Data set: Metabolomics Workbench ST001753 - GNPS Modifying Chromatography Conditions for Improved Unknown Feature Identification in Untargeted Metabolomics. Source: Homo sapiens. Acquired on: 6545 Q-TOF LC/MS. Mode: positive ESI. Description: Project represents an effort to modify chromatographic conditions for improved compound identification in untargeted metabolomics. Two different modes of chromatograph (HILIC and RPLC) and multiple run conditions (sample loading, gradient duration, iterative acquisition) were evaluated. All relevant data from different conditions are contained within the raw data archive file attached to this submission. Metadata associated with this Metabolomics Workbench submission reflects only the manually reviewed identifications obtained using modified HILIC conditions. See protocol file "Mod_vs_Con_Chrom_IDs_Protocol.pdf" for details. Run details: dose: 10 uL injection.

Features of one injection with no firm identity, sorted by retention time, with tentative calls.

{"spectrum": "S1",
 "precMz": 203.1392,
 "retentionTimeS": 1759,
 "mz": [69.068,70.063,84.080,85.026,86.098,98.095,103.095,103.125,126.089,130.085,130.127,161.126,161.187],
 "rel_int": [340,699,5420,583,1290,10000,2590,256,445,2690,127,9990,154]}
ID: Ion C9H19N2O3+, likely [M+H]+ of C9H18N2O3; structure open. This scan alone may not settle the call.
Possible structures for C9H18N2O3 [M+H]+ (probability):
  0.33 N2-acetyl,N6-methyllysine, CNCCCCC(NC(C)=O)C(=O)O
  0.03 2-[acetyl(methyl)amino]-6-aminohexanoic acid, CC(=O)N(C)C(CCCCN)C(=O)O
  0.64 not listed
Fragment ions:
  m/z 130.085 C6H12NO2+ loss of C3H7NO
  m/z 98.095 C6H12N+
  m/z 84.080 C5H10N+

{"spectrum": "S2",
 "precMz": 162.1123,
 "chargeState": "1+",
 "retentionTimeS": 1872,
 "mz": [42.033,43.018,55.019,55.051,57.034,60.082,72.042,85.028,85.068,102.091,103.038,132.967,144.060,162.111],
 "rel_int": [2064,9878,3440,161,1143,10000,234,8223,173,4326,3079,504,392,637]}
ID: The ion is C7H16NO3+. Likely class: Organonitrogen compounds.
Fragment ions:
  m/z 162.111 precursor
  m/z 103.038 C4H7O3+ loss of C3H9N
  m/z 102.091 C5H12NO+ loss of C2H4O2
  m/z 85.028 C4H5O2+ loss of C3H11NO
  m/z 57.034 C3H5O+
  m/z 43.018 C2H3O+
  m/z 42.033 C2H4N+

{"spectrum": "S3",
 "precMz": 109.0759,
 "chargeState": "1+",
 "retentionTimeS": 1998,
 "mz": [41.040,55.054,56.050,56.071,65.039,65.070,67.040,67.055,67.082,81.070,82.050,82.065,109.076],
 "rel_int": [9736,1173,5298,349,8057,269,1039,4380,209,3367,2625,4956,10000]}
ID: The ion is C6H9N2+.
Fragment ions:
  m/z 109.076 precursor
  m/z 82.065 C5H8N+ loss of HCN
  m/z 67.055 C5H7+ loss of CH2N2
  m/z 65.039 C5H5+ loss of CH4N2
  m/z 56.050 C3H6N+ loss of C3H3N
  m/z 55.054 C4H7+ loss of C2H2N2

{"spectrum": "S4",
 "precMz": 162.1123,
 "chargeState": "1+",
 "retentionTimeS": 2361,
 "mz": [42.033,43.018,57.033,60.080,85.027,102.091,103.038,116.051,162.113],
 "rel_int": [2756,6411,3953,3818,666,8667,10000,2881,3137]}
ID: The ion is C7H16NO3+.
Fragment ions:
  m/z 162.113 precursor
  m/z 102.091 C5H12NO+ loss of C2H4O2
  m/z 85.027 C4H5O2+ loss of C3H11NO
  m/z 60.080 C3H10N+
  m/z 57.033 C3H5O+
  m/z 43.018 C2H3O+
  m/z 42.033 C2H4N+

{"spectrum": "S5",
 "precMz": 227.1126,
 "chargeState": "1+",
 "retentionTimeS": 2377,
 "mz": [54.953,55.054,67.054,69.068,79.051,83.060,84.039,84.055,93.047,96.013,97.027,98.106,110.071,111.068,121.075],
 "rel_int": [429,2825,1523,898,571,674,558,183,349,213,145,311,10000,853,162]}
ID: Ion formula probably C9H15N4O3+. This scan alone may not settle the call.
Fragment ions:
  m/z 110.071 C5H8N3+
  m/z 83.060 C4H7N2+
  m/z 67.054 C5H7+
  m/z 55.054 C4H7+

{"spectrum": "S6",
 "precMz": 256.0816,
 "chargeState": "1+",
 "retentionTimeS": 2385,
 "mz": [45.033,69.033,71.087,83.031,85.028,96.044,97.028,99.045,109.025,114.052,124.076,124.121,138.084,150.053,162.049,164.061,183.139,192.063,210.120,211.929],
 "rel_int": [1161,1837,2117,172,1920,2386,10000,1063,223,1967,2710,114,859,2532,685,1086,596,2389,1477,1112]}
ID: Ion formula probably C11H14NO6+.
Fragment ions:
  m/z 124.076 C7H10NO+
  m/z 99.045 C5H7O2+
  m/z 97.028 C5H5O2+
  m/z 96.044 C5H6NO+
  m/z 85.028 C4H5O2+
  m/z 71.087 C5H11+
  m/z 69.033 C4H5O+
  m/z 45.033 C2H5O+

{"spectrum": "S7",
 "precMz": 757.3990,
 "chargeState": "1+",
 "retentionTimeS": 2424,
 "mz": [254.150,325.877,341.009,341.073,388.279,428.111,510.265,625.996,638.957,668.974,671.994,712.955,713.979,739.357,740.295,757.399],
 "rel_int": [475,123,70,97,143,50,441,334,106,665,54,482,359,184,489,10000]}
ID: Ion formula probably C35H53N10O9+. This scan alone may not settle the call.

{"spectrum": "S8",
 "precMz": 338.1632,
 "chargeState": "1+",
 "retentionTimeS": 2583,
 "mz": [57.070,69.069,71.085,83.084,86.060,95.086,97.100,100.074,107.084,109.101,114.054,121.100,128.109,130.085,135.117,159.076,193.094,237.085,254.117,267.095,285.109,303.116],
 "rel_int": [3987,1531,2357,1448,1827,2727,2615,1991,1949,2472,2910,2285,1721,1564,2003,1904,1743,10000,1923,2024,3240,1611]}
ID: Low-mass fragments fit 135.117 C10H15+, 109.101 C8H13+, 97.100 C7H13+, 95.086 C7H11+, 86.060 C4H8NO+, 71.085 C5H11+, 69.069 C5H9+, 57.070 C4H9+.
